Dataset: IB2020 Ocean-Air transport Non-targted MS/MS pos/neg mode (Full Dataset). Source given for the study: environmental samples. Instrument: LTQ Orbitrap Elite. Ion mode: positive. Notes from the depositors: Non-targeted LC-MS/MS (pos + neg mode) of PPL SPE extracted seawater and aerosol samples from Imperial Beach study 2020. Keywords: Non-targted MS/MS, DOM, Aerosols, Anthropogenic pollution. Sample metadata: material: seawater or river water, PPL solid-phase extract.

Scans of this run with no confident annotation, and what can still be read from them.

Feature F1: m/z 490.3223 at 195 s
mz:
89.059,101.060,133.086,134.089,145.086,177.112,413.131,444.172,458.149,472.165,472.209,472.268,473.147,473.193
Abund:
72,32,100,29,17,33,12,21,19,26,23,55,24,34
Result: Best ion formula, uncertain: C21H48NO11+.

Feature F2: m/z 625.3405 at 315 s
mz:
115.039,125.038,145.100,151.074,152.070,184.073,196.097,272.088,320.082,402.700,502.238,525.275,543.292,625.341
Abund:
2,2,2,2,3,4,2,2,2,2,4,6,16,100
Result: The ion is C27H54NaO14+. Another ion of the same compound would help confirm this.

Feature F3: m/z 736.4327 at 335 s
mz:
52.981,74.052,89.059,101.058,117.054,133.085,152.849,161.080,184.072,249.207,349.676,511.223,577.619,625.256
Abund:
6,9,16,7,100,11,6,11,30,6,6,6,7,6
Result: Fragments with one fitting formula: 161.080 C7H13O4+, 133.085 C6H13O3+, 117.054 C5H9O3+, 89.059 C4H9O2+. Often a marker: 89.059 (polyethylene glycol unit); isomers are possible. No formula scored well. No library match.

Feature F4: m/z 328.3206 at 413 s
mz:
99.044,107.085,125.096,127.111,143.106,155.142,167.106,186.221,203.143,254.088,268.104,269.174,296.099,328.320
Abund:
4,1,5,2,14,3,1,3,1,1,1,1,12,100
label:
C5H7O2+,C8H11+,C8H13O+,C8H15O+,C8H15O2+ (loss of C12H27N),C10H19O+ (loss of C10H23NO),-,C12H28N+ (loss of C8H14O2),-,-,-,-,-,C20H42NO2+ precursor
Result: Best ion formula, uncertain: C20H42NO2+. Confidence 0.64.

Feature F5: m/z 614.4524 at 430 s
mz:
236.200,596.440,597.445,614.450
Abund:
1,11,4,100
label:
C15H26NO+,C36H58N3O4+ (loss of H2O),-,C36H60N3O5+ precursor
Result: Best ion formula, uncertain: C36H60N3O5+. Confidence 0.83.

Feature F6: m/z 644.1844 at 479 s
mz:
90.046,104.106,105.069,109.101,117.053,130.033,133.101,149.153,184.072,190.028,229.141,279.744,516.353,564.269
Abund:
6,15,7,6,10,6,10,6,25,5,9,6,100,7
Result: Fragments with one fitting formula: 133.101 C10H13+, 109.101 C8H13+, 105.069 C8H9+. No formula scored well. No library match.

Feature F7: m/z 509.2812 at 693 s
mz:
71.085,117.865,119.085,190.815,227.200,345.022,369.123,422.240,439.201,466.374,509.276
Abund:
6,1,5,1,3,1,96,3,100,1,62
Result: Formula candidates: C31H42O4P+, score 0.62. If right, neutral C31H41O4P, [M+H]+. If C31H42O4P+: peaks explained: 439.201 C26H32O4P+, 369.123 C21H22O4P+, 119.085 C9H11+, 71.085 C5H11+. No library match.

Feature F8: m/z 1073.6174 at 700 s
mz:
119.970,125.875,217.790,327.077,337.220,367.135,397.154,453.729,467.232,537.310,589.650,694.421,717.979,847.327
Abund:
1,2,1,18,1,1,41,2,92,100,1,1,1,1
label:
-,-,-,C18H16O4P+,-,-,C23H26O4P+,-,C28H36O4P+,-,-,-,-,-
Result: Ion C66H91O8P2+, likely [2M+H]+ of C33H45O4P; structure open. Another ion of the same compound would help confirm this. Confidence 0.74.
